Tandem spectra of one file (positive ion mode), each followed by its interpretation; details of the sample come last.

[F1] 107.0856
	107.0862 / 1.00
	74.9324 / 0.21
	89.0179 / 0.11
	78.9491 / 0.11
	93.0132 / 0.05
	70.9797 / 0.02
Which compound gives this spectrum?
Tentative composition C8H11+. Observed at 14.9 min.

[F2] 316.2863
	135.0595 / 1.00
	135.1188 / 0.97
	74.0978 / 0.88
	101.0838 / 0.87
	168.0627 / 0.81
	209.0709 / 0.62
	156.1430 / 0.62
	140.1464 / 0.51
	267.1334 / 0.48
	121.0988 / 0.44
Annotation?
Unknown. Observed at 15.0 min.

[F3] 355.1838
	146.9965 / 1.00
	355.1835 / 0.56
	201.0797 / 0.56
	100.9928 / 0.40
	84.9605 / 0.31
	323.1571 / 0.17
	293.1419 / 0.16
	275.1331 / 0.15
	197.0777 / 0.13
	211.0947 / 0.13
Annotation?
Losses from the precursor: CH4O to 323.1571. Observed at 15.0 min.

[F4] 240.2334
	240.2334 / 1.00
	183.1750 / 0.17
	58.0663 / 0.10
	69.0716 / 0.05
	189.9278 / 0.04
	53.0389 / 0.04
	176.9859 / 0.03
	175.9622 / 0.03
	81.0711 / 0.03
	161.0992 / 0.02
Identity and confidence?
Tentative composition C15H30NO+. Observed at 15.1 min.

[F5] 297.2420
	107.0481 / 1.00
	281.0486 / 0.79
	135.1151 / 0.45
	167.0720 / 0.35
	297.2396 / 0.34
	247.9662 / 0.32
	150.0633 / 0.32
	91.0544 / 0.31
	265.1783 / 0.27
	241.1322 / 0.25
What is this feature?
No confident match or formula. Observed at 15.2 min.

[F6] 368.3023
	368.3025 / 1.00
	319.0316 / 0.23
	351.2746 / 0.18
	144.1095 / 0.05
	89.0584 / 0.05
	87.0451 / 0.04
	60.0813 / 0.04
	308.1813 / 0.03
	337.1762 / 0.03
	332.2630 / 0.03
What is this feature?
Losses from the precursor: NH3 to 351.2746. Observed at 15.3 min.

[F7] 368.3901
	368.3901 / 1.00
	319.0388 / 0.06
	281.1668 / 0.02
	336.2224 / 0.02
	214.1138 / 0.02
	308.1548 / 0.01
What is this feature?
Tentative composition C24H50NO+. Observed at 15.5 min.

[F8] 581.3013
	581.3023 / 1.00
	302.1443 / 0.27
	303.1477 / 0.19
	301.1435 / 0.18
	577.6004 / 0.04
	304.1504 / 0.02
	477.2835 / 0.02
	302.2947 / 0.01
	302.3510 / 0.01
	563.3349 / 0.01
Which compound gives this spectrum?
No annotation. Observed at 15.8 min.

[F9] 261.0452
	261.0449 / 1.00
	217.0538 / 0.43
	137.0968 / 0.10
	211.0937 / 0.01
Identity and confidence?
Likely calcium adduct ion: CaC12H13O4+. This scan alone may not settle the call. (p = 0.80). Observed at 15.8 min.

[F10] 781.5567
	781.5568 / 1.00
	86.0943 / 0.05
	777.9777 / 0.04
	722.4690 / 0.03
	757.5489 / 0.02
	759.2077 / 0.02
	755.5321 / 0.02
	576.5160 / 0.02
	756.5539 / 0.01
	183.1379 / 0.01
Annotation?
Tentative composition C42H80NNaO8P+. The selected precursor is its M+1 isotope peak. Observed at 16.0 min.

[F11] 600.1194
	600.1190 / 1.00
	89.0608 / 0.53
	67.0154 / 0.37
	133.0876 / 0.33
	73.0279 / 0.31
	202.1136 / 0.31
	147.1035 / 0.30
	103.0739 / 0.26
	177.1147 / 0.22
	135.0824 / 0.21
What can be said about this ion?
No confident match or formula. Observed at 16.2 min.

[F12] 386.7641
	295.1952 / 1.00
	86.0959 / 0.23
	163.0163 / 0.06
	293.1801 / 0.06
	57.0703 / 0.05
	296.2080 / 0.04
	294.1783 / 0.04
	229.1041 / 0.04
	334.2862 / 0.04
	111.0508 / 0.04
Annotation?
No annotation. Observed at 16.2 min.

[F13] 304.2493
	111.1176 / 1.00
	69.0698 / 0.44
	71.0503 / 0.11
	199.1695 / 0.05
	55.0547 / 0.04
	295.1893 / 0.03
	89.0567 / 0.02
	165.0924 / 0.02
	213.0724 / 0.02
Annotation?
[M+NH4]+ of C16H30O4, probably 2,2,4-Trimethyl-1,3-pentadienol diisobutyrate, CC(C)C(=O)OCC(C)(C)C(OC(=O)C(C)C)C(C)C. Likely class: Carboxylic acids and derivatives. (p = 0.87). Observed at 16.4 min.
Ranked candidates for C16H30O4 [M+NH4]+: 2,2,4-Trimethyl-1,3-pentadienol diisobutyrate, CC(C)C(=O)OCC(C)(C)C(OC(=O)C(C)C)C(C)C (0.87); (3-butanoyloxy-2,2,4-trimethylpentyl) butanoate, CCCC(=O)OCC(C)(C)C(OC(=O)CCC)C(C)C (0.04); other (0.09)
Assigned peaks: 55.0547 C4H7+; 69.0698 C5H9+; 111.1176 C8H15+; 199.1695 C12H23O2+

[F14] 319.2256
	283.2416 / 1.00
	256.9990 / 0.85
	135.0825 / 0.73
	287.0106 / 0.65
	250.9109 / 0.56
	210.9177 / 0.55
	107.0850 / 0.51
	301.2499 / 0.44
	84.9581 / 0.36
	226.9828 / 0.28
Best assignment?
Not annotated. Observed at 16.4 min.

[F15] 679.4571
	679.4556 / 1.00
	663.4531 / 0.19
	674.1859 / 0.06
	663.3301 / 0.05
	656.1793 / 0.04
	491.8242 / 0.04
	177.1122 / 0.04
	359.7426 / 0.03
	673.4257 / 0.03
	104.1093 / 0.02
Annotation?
Tentative composition C37H68KO8+. This ion alone may not settle the call. Observed at 16.4 min.

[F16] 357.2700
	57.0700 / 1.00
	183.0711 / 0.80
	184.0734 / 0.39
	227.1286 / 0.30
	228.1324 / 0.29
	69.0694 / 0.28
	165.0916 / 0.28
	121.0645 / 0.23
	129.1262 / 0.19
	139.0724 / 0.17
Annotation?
Not annotated. Observed at 16.5 min.

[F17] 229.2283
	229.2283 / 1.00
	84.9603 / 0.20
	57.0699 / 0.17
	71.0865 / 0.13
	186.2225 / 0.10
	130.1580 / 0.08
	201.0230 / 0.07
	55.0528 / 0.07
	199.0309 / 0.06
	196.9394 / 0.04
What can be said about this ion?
Tentative composition C13H29N2O+. Observed at 16.5 min.

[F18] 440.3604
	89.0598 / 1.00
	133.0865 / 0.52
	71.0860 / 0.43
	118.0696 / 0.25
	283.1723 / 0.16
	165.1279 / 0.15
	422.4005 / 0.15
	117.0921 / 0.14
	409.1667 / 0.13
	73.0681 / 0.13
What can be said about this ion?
Ion C22H50NO7+, likely [M+NH4]+ of C22H46O7; structure open. (p = 0.75). Observed at 16.6 min.
Ranked candidates for C22H46O7 [M+NH4]+: CCCCCCCCCCOCCOCCOCCOCCOCCOCCO (0.38); CCCCCOCCOCCOCCOCCOCCOCCOCCCCC (0.04); other (0.58)
Assigned peaks: 71.0860 C5H11+; 89.0598 C4H9O2+; 117.0921 C6H13O2+; 133.0865 C6H13O3+; 165.1279 C11H17O+

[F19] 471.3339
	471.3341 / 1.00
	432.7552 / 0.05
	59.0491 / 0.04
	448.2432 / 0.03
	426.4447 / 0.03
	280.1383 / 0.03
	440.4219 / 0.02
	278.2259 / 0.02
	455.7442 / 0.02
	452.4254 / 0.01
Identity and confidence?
Tentative composition C26H47O7+. This ion alone may not settle the call. Observed at 16.6 min.

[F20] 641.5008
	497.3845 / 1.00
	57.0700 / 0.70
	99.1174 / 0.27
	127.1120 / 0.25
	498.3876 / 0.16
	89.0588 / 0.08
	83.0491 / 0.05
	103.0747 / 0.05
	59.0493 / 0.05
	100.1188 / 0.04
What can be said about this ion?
[M+H]+ of C37H68O8; a weak lead is CCCCC(CC)C(=O)OCC(COC(=O)C(CC)CCCC)(COC(=O)C(CC)CCCC)COC(=O)C(CC)CCCC or something close to it. Likely class: Carboxylic acids and derivatives. (p = 0.50). Observed at 16.7 min.
Ranked candidates for C37H68O8 [M+H]+: CCCCC(CC)C(=O)OCC(COC(=O)C(CC)CCCC)(COC(=O)C(CC)CCCC)COC(=O)C(CC)CCCC (0.24); CCCC(CCC)C(=O)OCC(COC(=O)C(CCC)CCC)(COC(=O)C(CCC)CCC)COC(=O)C(CCC)CCC (0.09); [3-octanoyloxy-2,2-bis(octanoyloxymethyl)propyl] octanoate, CCCCCCCC(=O)OCC(COC(=O)CCCCCCC)(COC(=O)CCCCCCC)COC(=O)CCCCCCC (0.08); CCCCC(C)(C)C(=O)OCC(COC(=O)C(C)(C)CCCC)(COC(=O)C(C)(C)CCCC)COC(=O)C(C)(C)CCCC (0.04); CC(C)C(C(=O)OCC(COC(=O)C(C(C)C)C(C)C)(COC(=O)C(C(C)C)C(C)C)COC(=O)C(C(C)C)C(C)C)C(C)C (0.04); other (0.51)
Assigned peaks: 57.0700 C4H9+; 59.0493 C3H7O+; 83.0491 C5H7O+; 99.1174 C7H15+; 103.0747 C5H11O2+; 127.1120 C8H15O+; 497.3845 C29H53O6+

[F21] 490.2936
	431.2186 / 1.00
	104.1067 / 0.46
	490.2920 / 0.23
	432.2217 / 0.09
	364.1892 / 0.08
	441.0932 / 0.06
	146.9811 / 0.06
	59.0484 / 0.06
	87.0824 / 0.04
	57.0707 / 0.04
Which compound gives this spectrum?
Likely the lipid LPC 14:0 (C22H46NO7P, [M+Na]+). This ion alone may not settle the call. (p = 0.71). Observed at 16.7 min.
Assigned peaks: 59.0484 C3H7O+; 104.1067 C5H14NO+; 146.9811 C2H5NaO4P+; 364.1892 C16H31NO6P+; 431.2186 C19H37NaO7P+ (C3H9N lost); 490.2920 C22H46NNaO7P+ (precursor)

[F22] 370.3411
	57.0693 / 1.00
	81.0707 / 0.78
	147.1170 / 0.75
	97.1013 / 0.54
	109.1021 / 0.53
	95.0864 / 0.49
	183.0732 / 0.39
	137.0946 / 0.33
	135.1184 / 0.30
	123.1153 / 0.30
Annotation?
Unassigned. Observed at 16.8 min.

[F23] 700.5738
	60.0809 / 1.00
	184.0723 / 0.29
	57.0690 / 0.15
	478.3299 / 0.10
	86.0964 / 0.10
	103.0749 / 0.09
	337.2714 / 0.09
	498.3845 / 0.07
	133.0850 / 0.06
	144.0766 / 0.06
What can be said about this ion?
Unassigned. Observed at 16.8 min.

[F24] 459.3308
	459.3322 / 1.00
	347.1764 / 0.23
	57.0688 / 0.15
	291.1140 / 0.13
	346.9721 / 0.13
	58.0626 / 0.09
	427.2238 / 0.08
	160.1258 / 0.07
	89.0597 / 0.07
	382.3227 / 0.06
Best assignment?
Tentative composition C23H48NaO7+. This ion alone may not settle the call. Observed at 17.1 min.

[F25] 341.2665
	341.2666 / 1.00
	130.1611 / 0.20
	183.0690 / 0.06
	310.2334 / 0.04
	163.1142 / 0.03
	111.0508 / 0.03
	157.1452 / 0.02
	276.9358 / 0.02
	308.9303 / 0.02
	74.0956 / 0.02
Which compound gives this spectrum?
No annotation. Observed at 17.2 min.

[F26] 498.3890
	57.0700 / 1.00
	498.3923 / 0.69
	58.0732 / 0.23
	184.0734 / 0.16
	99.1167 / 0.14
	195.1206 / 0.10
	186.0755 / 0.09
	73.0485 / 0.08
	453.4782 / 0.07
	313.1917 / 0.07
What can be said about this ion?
Not annotated. Observed at 17.3 min.

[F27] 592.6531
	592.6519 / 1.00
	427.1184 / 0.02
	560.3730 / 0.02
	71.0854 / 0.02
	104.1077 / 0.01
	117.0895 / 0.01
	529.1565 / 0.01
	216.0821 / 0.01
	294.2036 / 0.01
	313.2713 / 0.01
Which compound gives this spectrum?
No annotation. Observed at 17.4 min.

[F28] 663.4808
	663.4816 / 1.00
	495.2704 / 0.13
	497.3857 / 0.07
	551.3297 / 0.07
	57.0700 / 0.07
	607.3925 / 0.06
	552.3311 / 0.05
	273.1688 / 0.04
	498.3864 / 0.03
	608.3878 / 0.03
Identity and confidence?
Not annotated. Observed at 17.5 min.

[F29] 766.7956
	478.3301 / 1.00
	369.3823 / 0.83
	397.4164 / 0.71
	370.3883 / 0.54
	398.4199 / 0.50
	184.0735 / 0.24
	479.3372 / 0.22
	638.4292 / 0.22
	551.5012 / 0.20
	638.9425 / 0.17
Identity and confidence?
No confident match or formula. Observed at 17.9 min.

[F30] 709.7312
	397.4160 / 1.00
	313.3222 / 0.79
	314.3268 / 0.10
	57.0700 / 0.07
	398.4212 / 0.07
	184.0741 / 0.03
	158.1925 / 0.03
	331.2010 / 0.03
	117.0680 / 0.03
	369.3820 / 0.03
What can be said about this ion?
Tentative formulas, best first: C44H93N4O2+, score 0.10. Observed at 18.0 min.

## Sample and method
Sample origin: Mus musculus
Acquired on: 6545 Q-TOF LC/MS
Study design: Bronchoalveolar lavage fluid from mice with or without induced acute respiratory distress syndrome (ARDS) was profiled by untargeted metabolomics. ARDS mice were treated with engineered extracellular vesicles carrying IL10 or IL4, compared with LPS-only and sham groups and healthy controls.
Treatment: untreated
Latitude and longitude as deposited: 40.00 N, 83.02 W
Extract: chloroform-methanol-water (1:3:1)
Health: healthy
Material: bronchoalveolar lavage fluid
Project: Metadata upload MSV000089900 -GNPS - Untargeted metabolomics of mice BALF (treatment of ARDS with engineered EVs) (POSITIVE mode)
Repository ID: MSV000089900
